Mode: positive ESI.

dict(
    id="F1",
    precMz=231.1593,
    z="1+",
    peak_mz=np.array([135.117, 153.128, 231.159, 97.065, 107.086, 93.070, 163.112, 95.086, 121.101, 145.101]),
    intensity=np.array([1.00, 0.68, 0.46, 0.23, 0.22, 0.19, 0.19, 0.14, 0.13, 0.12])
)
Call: [M+H]+ of C12H22O4; a weak lead is 11-methoxy-11-oxoundecanoic acid, COC(=O)CCCCCCCCCC(=O)O or something close to it. Estimated probability 0.51. tR 9.8 min.
Structure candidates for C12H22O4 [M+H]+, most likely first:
- 11-methoxy-11-oxoundecanoic acid, COC(=O)CCCCCCCCCC(=O)O (0.14)
- Dodecanedioic acid, O=C(O)CCCCCCCCCCC(=O)O (0.13)
- none of these (0.73)
Fragment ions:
- 93.070 C7H9+
- 95.086 C7H11+
- 97.065 C6H9O+
- 107.086 C8H11+
- 121.101 C9H13+
- 135.117 C10H15+ (C2H8O4 lost)
- 145.101 C11H13+ (CH10O4 lost)
- 153.128 C10H17O+ (C2H6O3 lost)
- 163.112 C11H15O+ (CH8O3 lost)
- 231.159 precursor

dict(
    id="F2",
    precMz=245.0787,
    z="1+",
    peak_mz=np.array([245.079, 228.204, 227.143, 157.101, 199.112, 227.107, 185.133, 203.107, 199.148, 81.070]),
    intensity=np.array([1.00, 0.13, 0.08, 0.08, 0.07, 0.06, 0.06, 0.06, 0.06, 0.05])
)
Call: Tentative composition C12H14NaO4+. tR 9.9 min.

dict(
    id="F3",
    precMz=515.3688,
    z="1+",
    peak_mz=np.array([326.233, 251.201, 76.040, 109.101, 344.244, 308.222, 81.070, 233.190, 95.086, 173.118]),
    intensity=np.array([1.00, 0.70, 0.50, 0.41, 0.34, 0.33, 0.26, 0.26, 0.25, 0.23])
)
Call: Likely formula C27H47NO7 ([M+NH4]+, ion C27H51N2O7+). Likely class: Carboxylic acids and derivatives. Estimated probability 0.87. tR 9.7 min.
Fragment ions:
- 76.040 C2H6NO2+
- 81.070 C6H9+
- 95.086 C7H11+
- 109.101 C8H13+
- 173.118 C9H17O3+
- 233.190 C16H25O+
- 251.201 C16H27O2+
- 308.222 C18H30NO3+
- 326.233 C18H32NO4+
- 344.244 C18H34NO5+

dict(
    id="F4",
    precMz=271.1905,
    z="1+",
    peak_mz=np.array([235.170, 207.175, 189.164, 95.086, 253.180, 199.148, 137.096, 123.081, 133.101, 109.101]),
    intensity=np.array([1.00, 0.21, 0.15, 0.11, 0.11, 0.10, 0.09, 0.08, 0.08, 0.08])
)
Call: Likely formula C15H26O4 ([M+H]+, ion C15H27O4+). Likely class: Fatty Acyls. Estimated probability 0.84. tR 9.8 min.
Fragment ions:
- 95.086 C7H11+
- 109.101 C8H13+
- 123.081 C8H11O+
- 133.101 C10H13+
- 137.096 C9H13O+
- 189.164 C14H21+ (CH6O4 lost)
- 199.148 C15H19+ (H8O4 lost)
- 207.175 C14H23O+ (CH2O2 + H2O lost)
- 235.170 C15H23O2+ (2 H2O lost)
- 253.180 C15H25O3+ (H2O lost)

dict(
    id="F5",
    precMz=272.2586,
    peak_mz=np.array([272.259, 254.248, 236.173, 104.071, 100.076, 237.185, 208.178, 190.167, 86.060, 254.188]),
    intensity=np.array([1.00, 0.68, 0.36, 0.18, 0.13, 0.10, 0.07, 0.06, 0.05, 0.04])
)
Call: Likely formula C16H33NO2 ([M+H]+, ion C16H34NO2+). Estimated probability 0.81. tR 9.8 min.
Fragment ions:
- 86.060 C4H8NO+
- 100.076 C5H10NO+
- 104.071 C4H10NO2+
- 254.248 C16H32NO+ (H2O lost)
- 272.259 precursor

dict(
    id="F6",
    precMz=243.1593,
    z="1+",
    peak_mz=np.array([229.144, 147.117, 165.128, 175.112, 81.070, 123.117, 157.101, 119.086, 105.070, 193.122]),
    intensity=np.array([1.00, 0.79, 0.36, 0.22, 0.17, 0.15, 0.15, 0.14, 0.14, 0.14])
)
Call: Tentatively the lipid FA 12:2;O2 methyl ester (C13H22O4, [M+H]+). Estimated probability 0.55. tR 9.9 min.
Fragment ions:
- 81.070 C6H9+
- 105.070 C8H9+
- 119.086 C9H11+
- 123.117 C9H15+
- 147.117 C11H15+ (C2H8O4 lost)
- 157.101 C12H13+ (CH10O4 lost)
- 165.128 C11H17O+ (C2H6O3 lost)
- 175.112 C12H15O+ (CH8O3 lost)
- 193.122 C12H17O2+ (CH6O2 lost)
- 229.144 C12H21O4+ (CH2 lost)

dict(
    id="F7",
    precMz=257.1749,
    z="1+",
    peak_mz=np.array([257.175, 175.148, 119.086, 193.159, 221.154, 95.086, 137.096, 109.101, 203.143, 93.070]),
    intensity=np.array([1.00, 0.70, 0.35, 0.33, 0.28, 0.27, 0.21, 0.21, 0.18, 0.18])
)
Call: Tentatively the lipid FA 14:2;O2 (C14H24O4, [M+H]+). Estimated probability 0.66. tR 9.6 min.
Fragment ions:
- 93.070 C7H9+
- 95.086 C7H11+
- 109.101 C8H13+
- 119.086 C9H11+
- 137.096 C9H13O+
- 175.148 C13H19+ (CH6O4 lost)
- 193.159 C13H21O+ (CH2O2 + H2O lost)
- 203.143 C14H19O+ (3 H2O lost)
- 221.154 C14H21O2+ (2 H2O lost)
- 257.175 precursor

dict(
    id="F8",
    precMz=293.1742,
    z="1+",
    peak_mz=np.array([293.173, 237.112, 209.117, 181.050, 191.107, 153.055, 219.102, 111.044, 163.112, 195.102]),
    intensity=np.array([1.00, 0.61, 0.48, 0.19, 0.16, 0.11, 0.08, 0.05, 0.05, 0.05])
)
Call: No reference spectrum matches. Ranked ion formulas (unconfirmed): C17H25O4+ 0.88. Top candidate: [M+H]+ of C17H24O4. If C17H25O4+: fragment formulas: 237.112 C13H17O4+, 219.102 C13H15O3+, 209.117 C12H17O3+, 195.102 C11H15O3+, 191.107 C12H15O2+, 181.050 C9H9O4+, 163.112 C11H15O+, 153.055 C8H9O3+, 111.044 C6H7O2+. Neutral losses: C4H8 to 237.112. tR 10.0 min.

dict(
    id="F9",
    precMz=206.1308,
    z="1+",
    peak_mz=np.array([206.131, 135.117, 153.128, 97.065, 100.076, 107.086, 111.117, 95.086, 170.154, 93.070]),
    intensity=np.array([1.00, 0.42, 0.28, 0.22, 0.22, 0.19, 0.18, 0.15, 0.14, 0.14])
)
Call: Tentative composition C10H21ClNO+. Estimated probability 0.80. tR 9.5 min.
Fragment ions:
- 93.070 C7H9+
- 95.086 C7H11+
- 97.065 C6H9O+
- 100.076 C5H10NO+
- 107.086 C8H11+ (C2H10ClNO lost)
- 111.117 C8H15+ (C2H6ClNO lost)
- 170.154 C10H20NO+ (HCl lost)
- 206.131 precursor

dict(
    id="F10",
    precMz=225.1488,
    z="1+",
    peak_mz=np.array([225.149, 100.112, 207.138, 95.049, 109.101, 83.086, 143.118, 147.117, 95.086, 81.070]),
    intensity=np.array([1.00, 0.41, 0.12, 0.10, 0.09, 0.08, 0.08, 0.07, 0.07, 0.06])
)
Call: Likely formula C13H20O3 ([M+H]+, ion C13H21O3+). Estimated probability 0.77. tR 9.7 min.
Fragment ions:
- 81.070 C6H9+
- 83.086 C6H11+
- 95.049 C6H7O+
- 95.086 C7H11+
- 109.101 C8H13+
- 147.117 C11H15+ (C2H6O3 lost)
- 207.138 C13H19O2+ (H2O lost)
- 225.149 precursor

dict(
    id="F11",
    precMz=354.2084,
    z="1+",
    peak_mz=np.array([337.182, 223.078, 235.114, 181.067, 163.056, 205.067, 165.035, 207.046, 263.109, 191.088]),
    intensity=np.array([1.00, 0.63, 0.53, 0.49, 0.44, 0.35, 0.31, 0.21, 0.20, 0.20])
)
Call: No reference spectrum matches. No formula scored well. Neutral losses: NH3 to 337.182. tR 9.8 min.

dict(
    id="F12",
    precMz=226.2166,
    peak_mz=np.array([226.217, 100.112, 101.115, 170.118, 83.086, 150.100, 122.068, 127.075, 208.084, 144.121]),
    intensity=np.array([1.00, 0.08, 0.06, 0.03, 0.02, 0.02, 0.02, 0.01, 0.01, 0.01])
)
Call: Tentative composition C14H28NO+. tR 9.6 min.

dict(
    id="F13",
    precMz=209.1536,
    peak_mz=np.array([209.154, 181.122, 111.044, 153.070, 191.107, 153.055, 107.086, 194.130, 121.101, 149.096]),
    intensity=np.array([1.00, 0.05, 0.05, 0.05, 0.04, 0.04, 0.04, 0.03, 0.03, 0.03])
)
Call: Likely formula C13H20O2 ([M+H]+, ion C13H21O2+). Estimated probability 0.87. tR 10.0 min.
Fragment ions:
- 107.086 C8H11+
- 111.044 C6H7O2+ (C7H14 lost)
- 121.101 C9H13+ (C4H8O2 lost)
- 149.096 C10H13O+ (C3H8O lost)
- 181.122 C11H17O2+ (C2H4 lost)
- 194.130 C12H18O2+•
- 209.154 precursor

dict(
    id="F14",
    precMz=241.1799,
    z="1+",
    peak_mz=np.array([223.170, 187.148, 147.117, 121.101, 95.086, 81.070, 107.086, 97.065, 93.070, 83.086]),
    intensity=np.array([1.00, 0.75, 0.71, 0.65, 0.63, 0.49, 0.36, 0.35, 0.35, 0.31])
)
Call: Tentatively the lipid FA 14:2;O (C14H24O3, [M+H]+). Estimated probability 0.51. tR 9.9 min.
Fragment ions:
- 81.070 C6H9+
- 83.086 C6H11+
- 93.070 C7H9+
- 95.086 C7H11+
- 97.065 C6H9O+
- 107.086 C8H11+
- 121.101 C9H13+
- 147.117 C11H15+ (C3H10O3 lost)
- 187.148 C14H19+ (3 H2O lost)
- 223.170 C14H23O2+ (H2O lost)

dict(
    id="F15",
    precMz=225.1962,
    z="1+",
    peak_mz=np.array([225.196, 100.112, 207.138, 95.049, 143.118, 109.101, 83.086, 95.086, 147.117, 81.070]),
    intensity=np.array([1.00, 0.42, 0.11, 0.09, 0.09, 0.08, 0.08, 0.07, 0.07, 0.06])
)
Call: [M+H]+ of C13H24N2O; best candidate, uncertain: Dicyclohexylurea, O=C(NC1CCCCC1)NC1CCCCC1. Estimated probability 0.69. tR 9.7 min.
Structure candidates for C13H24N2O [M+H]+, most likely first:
- Dicyclohexylurea, O=C(NC1CCCCC1)NC1CCCCC1 (0.69)
- none of these (0.31)
Fragment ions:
- 81.070 C6H9+
- 83.086 C6H11+
- 95.049 C6H7O+
- 95.086 C7H11+
- 100.112 C6H14N+
- 109.101 C8H13+
- 143.118 C7H15N2O+ (C6H10 lost)
- 147.117 C11H15+ (C2H10N2O lost)
- 225.196 precursor

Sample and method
Source given for the study: environmental samples
MS platform: Q Exactive
Study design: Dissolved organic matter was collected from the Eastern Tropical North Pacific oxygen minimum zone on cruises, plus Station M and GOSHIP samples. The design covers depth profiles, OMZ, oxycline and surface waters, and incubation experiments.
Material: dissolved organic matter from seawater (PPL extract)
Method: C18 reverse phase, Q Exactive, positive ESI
Extract: solid phase extraction (PPL), methanol
Title: Lab ETNP 2017 and 2018
Keywords: DOM, marine metabolomes
